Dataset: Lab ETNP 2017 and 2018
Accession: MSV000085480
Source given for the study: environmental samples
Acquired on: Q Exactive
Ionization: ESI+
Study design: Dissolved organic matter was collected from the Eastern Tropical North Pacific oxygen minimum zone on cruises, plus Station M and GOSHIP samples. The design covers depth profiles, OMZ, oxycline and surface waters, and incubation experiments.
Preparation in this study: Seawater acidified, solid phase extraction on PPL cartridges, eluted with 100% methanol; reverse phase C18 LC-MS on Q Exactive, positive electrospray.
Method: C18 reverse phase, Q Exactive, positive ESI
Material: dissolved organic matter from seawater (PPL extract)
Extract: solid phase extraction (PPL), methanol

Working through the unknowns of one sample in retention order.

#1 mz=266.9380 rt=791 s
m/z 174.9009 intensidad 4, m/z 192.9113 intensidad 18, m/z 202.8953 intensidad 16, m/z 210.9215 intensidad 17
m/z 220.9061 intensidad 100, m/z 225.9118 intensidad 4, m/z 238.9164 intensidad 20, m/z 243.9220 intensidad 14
Likely inorganic or metal-containing ion. (p = 0.80)

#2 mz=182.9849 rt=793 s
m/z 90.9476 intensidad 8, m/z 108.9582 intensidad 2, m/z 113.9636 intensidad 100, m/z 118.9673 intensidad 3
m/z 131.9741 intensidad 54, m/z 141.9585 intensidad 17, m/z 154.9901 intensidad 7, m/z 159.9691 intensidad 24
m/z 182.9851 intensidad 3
Likely inorganic or metal-containing ion. (p = 0.80)

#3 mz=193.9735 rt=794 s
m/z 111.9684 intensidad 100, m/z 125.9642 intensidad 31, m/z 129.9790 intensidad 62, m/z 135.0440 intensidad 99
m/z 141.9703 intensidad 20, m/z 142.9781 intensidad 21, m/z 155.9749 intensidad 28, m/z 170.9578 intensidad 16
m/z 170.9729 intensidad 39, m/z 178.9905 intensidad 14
Likely inorganic or metal-containing ion. (p = 0.80)

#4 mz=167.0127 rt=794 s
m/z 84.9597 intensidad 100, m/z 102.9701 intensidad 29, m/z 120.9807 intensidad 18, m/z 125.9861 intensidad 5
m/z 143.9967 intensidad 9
Likely inorganic or metal-containing ion. (p = 0.80)

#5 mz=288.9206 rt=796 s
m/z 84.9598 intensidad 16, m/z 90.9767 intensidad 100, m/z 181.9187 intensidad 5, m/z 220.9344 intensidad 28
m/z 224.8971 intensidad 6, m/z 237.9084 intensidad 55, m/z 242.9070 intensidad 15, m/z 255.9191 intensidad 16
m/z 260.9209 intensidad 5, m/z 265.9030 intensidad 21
Likely inorganic or metal-containing ion. (p = 0.80)

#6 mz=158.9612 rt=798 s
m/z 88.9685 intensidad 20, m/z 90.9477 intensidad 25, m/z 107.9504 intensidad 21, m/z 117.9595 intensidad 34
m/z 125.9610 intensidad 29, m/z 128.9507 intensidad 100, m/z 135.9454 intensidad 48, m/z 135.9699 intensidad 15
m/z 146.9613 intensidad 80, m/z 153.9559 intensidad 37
Likely inorganic or metal-containing ion. (p = 0.80)

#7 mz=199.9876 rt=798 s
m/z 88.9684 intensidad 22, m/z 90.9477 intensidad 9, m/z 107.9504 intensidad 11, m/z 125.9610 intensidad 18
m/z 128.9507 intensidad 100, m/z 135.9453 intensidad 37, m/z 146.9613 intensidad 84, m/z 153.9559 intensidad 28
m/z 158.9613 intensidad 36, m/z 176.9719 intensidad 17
Likely inorganic or metal-containing ion. (p = 0.80)

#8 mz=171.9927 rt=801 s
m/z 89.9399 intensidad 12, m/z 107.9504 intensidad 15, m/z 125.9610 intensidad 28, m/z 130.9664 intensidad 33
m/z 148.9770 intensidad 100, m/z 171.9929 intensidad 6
Likely inorganic or metal-containing ion. (p = 0.80)

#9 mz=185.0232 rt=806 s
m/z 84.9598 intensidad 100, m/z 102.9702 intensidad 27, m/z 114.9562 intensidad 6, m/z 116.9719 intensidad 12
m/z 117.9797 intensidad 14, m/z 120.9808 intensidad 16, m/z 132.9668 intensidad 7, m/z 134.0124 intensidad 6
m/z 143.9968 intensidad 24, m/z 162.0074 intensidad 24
Reads as calcium adduct ion (CaC5H9N2O3+). (p = 0.93)

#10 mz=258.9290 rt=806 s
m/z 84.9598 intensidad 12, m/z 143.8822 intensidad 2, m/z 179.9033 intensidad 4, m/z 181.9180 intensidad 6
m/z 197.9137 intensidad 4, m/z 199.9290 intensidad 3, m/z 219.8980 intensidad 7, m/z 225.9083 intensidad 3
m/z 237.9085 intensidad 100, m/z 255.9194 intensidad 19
Likely inorganic or metal-containing ion. (p = 0.80)

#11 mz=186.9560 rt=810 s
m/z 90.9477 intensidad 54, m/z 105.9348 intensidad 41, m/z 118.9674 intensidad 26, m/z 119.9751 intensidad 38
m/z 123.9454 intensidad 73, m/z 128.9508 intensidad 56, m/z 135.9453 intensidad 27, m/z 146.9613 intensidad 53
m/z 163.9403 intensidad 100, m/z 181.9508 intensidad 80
Likely inorganic or metal-containing ion. (p = 0.80)

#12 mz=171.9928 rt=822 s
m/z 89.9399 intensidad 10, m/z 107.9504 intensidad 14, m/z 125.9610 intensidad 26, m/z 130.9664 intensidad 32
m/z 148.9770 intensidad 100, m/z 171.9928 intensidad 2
Likely inorganic or metal-containing ion. (p = 0.80)

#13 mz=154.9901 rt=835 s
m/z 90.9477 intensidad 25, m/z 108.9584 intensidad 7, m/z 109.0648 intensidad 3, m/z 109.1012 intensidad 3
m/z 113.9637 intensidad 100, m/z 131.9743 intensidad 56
Reads as iron adduct ion (FeC4H7N2O+). (p = 0.92)

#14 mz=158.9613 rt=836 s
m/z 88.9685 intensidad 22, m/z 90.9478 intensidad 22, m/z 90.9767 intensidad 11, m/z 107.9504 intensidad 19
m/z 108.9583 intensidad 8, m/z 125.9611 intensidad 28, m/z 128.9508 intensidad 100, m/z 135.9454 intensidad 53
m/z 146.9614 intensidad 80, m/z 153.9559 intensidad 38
Likely inorganic or metal-containing ion. (p = 0.80)

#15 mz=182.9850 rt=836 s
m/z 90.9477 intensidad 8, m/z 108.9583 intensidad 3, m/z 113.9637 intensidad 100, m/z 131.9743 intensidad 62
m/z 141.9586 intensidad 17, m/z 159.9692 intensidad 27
Likely inorganic or metal-containing ion. (p = 0.80)
